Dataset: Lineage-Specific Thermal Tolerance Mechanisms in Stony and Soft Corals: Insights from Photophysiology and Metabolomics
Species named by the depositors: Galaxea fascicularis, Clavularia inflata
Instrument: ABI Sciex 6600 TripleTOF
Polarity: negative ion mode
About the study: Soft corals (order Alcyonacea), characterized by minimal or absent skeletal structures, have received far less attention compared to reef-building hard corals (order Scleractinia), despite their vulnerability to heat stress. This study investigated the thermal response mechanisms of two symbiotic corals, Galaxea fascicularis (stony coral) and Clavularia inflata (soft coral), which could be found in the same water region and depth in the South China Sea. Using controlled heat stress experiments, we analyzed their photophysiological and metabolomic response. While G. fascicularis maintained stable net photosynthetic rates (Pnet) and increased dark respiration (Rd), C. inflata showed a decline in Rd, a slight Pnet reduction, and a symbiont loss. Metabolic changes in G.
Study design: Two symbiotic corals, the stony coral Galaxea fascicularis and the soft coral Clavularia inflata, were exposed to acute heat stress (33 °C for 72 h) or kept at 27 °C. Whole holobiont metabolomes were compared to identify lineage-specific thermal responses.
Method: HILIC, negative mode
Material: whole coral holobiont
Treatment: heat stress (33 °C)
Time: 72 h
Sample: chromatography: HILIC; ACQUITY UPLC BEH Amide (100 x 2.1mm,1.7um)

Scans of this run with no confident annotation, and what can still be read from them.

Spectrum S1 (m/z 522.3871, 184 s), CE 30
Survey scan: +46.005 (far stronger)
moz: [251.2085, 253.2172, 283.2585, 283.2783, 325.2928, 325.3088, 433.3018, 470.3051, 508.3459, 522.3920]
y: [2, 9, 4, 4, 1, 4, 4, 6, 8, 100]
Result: Ion formula probably C27H57NO6P-. Another ion of the same compound would help confirm this.

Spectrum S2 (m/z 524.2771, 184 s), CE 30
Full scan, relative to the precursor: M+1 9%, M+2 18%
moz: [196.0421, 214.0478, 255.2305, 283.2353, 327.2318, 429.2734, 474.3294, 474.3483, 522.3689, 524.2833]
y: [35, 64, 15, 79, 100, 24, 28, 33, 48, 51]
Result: Probably LPE 22:6, C27H44NO7P, as [M-H]-.

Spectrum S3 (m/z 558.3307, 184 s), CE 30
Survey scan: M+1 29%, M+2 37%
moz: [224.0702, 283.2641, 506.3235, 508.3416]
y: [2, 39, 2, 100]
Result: Composition C26H54ClNO7P-; not identified further.

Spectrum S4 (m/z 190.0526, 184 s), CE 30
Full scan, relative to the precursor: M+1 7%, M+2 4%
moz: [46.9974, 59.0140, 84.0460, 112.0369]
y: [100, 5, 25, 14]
annotation: ["CH3S- (C6H9NO3 lost)", "C2H3O2- (C5H9NOS lost)", "C4H6NO- (C3H6O2S lost)", null]
Result: Tentatively N-acetyl-dl-methionine, CSCCC(NC(C)=O)C(=O)O (C7H13NO3S, [M-H]-). Confidence 0.69.
Ranked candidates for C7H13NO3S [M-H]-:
N-acetyl-dl-methionine, CSCCC(NC(C)=O)C(=O)O 69%
not listed 31%

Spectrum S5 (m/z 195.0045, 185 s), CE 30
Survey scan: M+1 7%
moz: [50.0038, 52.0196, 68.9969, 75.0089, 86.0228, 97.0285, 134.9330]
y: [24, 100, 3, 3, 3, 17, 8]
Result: C7H3N2O5-; most likely C7H4N2O5 as [M-H]-. No structure assigned.

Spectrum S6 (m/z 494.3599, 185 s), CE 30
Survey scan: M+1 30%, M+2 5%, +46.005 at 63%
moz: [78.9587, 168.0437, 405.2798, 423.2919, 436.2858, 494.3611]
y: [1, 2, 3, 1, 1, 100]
annotation: ["O3P-", null, "C21H42O5P- (C4H11NO lost)", null, "C21H43NO6P- (C4H10 lost)", "C25H53NO6P- (precursor)"]
Result: Ion formula probably C25H53NO6P-. Confidence 0.68.
Ranked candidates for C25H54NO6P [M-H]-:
CCCCCCCCCCCCCCCCCCOCC(O)COP(=O)(O)OCCN(C)C 15%
not listed 85%

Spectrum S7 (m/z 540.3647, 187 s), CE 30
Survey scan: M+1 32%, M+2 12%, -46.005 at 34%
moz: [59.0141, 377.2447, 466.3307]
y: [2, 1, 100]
annotation: [null, null, "C23H49NO6P- (C3H6O2 lost)"]
Result: Ion formula probably C26H55NO8P-. Confidence 0.79.

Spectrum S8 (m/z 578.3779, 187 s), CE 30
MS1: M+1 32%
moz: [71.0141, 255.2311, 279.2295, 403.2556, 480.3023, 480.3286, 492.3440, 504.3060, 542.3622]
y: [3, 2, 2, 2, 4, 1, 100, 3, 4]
annotation: [null, null, null, null, null, null, "C25H51NO6P- (C4H6O2 lost)", null, null]
Result: Ion formula probably C29H57NO8P-. This scan alone may not settle the call. Confidence 0.72.

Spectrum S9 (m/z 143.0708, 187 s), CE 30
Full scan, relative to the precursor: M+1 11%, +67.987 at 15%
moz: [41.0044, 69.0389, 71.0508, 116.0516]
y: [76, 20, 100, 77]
annotation: ["C2HO- (C5H10O2 lost)", null, "C4H7O- (C3H4O2 lost)", null]
Result: C7H11O3-; most likely C7H12O3 as [M-H]-. No structure assigned. Confidence 0.89.
Ranked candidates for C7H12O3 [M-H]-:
4-methyl-5-oxohexanoic acid, CC(=O)C(C)CCC(=O)O 18%
7-hydroxyhept-2-enoic acid, O=C(O)C=CCCCCO 4%
not listed 78%

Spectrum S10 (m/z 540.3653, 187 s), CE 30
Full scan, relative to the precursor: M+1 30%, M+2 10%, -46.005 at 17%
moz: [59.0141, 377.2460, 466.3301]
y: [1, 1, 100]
annotation: [null, null, "C23H49NO6P- (C3H6O2 lost)"]
Result: Ion formula probably C26H55NO8P-. Confidence 0.79.

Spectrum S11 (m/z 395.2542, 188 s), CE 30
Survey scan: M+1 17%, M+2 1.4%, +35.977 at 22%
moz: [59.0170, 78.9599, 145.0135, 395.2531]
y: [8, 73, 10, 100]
annotation: [null, "O3P-", null, "C19H40O6P- (precursor)"]
Result: Ion formula probably C19H40O6P-. This scan alone may not settle the call. Confidence 0.71.

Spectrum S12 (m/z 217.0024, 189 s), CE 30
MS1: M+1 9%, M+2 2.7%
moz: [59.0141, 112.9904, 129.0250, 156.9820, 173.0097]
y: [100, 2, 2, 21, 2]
annotation: ["C2H3O2- (C5H3ClN2O2 lost)", null, null, "C5H2ClN2O2- (C2H4O2 lost)", null]
Result: Ion formula probably C7H6ClN2O4-. Confidence 0.54.

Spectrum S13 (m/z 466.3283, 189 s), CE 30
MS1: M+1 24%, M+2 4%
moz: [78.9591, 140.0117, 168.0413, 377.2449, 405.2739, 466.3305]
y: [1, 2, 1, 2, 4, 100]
annotation: ["O3P-", "C2H7NO4P-", "C4H11NO4P-", "C19H38O5P- (C4H11NO lost)", "C21H42O5P- (C2H7NO lost)", "C23H49NO6P- (precursor)"]
Result: A weak lead: LPE O-18:0, C23H50NO6P, [M-H]-. Confidence 0.58.

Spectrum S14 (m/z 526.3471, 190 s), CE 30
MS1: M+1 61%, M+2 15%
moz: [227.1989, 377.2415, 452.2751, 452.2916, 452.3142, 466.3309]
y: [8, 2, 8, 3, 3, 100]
annotation: [null, null, "C21H43NO7P- (C4H10O lost)", null, null, "C23H49NO6P- (C2H4O2 lost)"]
Result: A weak lead: LPE O-18:0, C23H50NO6P, [M+CH3COO]-. Another ion of the same compound would help confirm this. Confidence 0.53.

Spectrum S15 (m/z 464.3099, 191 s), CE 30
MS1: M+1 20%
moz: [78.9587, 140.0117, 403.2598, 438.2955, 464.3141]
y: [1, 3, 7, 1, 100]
annotation: ["O3P-", "C2H7NO4P-", "C21H40O5P- (C2H7NO lost)", "C21H45NO6P- (C2H2 lost)", "C23H47NO6P- (precursor)"]
Result: Probably LPE O-18:1, C23H48NO6P, as [M-H]-. Confidence 0.82.

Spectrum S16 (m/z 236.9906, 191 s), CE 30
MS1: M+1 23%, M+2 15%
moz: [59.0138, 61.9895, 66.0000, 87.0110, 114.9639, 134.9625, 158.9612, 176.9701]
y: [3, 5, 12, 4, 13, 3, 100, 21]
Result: Likely inorganic or metal-containing ion. This scan alone may not settle the call. Confidence 0.78.

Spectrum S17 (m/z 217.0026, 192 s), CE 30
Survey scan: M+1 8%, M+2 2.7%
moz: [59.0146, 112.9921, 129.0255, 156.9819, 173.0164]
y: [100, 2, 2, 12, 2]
annotation: ["C2H3O2- (C5H3ClN2O2 lost)", null, null, "C5H2ClN2O2- (C2H4O2 lost)", null]
Result: Ion formula probably C7H6ClN2O4-. Confidence 0.54.

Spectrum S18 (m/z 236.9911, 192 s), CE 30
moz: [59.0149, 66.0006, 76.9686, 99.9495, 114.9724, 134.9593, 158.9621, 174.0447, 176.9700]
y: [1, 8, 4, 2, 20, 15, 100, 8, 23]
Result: Likely inorganic or metal-containing ion. Confidence 0.80.

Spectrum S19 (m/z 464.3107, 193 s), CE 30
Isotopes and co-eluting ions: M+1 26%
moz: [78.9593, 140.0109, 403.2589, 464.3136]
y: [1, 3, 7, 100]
annotation: ["O3P-", "C2H7NO4P-", "C21H40O5P- (C2H7NO lost)", "C23H47NO6P- (precursor)"]
Result: Probably LPE O-18:1, C23H48NO6P, as [M-H]-. Confidence 0.82.

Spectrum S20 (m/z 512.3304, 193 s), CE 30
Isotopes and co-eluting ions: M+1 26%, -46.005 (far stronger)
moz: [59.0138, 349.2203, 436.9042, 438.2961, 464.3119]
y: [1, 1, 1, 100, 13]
annotation: [null, null, null, "C21H45NO6P- (C3H6O2 lost)", "C23H47NO6P- (CH4O2 lost)"]
Result: Ion formula probably C24H51NO8P-. Another ion of the same compound would help confirm this. Confidence 0.67.

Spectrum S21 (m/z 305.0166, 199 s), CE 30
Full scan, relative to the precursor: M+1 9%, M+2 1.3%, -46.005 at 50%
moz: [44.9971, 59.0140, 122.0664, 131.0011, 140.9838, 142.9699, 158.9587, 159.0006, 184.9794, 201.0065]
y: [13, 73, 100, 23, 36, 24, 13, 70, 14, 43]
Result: Composition C7H13O11S-; not identified further. Another ion of the same compound would help confirm this. Much of the strong signal is not assigned to this ion.

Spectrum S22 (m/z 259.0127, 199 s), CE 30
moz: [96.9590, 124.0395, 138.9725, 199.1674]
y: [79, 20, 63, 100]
annotation: ["HO4S- (C6H10O5 lost)", null, "C2H3O5S- (C4H8O4 lost)", null]
Result: C6H11O9S-; most likely C6H12O9S as [M-H]-. No structure assigned. Confidence 0.72. The spectrum may be mixed.
Ranked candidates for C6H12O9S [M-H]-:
galactose 6-sulfate, O=S(=O)(O)OCC1OC(O)C(O)C(O)C1O 38%
3-O-sulfo-galactopyranose, O=S(=O)(O)OC1C(O)C(O)OC(CO)C1O 13%
4-(Hydrogen sulfate)-galactopyranose, O=S(=O)(O)OC1C(CO)OC(O)C(O)C1O 5%
not listed 44%

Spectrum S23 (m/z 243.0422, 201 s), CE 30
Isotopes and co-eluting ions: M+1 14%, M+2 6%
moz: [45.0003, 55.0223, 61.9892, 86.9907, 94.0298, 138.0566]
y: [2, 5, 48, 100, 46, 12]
annotation: [null, null, null, "C3H3OS- (C6H8N2O3 lost)", "C5H4NO- (C4H7NO3S lost)", "C7H8NO2- (C2H3NO2S lost)"]
Result: Composition C9H11N2O4S-; not identified further. Class: Carboxylic acids and derivatives. This scan alone may not settle the call. Confidence 0.93.

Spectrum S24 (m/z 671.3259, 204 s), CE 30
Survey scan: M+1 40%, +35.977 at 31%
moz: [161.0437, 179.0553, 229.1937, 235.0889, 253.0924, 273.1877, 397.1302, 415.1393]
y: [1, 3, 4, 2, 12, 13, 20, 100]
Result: Ion formula probably C33H51O14-. Much of the strong signal is not assigned to this ion.

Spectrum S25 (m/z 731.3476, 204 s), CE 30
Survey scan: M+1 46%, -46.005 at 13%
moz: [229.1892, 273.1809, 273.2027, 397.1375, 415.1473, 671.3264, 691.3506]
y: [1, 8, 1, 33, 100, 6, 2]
annotation: [null, null, null, "C15H25O12-", "C15H27O13-", "C33H51O14- (C2H4O2 lost)", null]
Result: Ion formula probably C35H55O16-. Confidence 0.65.

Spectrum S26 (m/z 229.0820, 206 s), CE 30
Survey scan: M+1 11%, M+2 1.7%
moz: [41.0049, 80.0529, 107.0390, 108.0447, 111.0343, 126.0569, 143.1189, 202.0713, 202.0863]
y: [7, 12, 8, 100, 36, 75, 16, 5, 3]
annotation: ["C2HO- (C7H12N2O4 lost)", null, null, "C6H6NO- (C3H7NO4 lost)", null, "C6H8NO2- (C3H5NO3 lost)", null, "C8H12NO5- (HCN lost)", null]
Result: Ion formula probably C9H13N2O5-. Confidence 0.51.

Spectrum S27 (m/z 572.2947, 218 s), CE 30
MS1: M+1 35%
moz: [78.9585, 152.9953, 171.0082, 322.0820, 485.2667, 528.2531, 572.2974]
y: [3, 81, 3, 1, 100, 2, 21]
annotation: [null, "C3H6O5P-", null, null, "C25H42O7P- (C3H5NO2 lost)", null, "C28H47NO9P- (precursor)"]
Result: A weak lead: LPS 22:4, C28H48NO9P, [M-H]-. Confidence 0.55.

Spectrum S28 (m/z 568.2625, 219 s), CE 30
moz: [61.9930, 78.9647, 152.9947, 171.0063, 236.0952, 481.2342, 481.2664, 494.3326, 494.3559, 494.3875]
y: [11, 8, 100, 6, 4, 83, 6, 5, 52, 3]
annotation: [null, null, "C3H6O5P-", "C3H8O6P-", "C12H14NO4-", "C25H38O7P- (C3H5NO2 lost)", null, null, null, null]
Result: A weak lead: LPS 22:6, C28H44NO9P, [M-H]-. This scan alone may not settle the call. Confidence 0.55.

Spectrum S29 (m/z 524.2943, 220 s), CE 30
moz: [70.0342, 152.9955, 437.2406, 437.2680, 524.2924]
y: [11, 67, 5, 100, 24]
annotation: [null, "C3H6O5P-", null, "C21H42O7P- (C3H5NO2 lost)", null]
Result: A weak lead: LPS 18:0, C24H48NO9P, [M-H]-. Confidence 0.59.

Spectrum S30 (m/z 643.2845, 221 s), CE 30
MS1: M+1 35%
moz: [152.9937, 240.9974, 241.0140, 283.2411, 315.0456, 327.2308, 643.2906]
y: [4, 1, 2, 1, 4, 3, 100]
annotation: [null, null, null, "C21H31-", null, null, "C31H48O12P- (precursor)"]
Result: Composition C31H48O12P-; not identified further. Confidence 1.00.
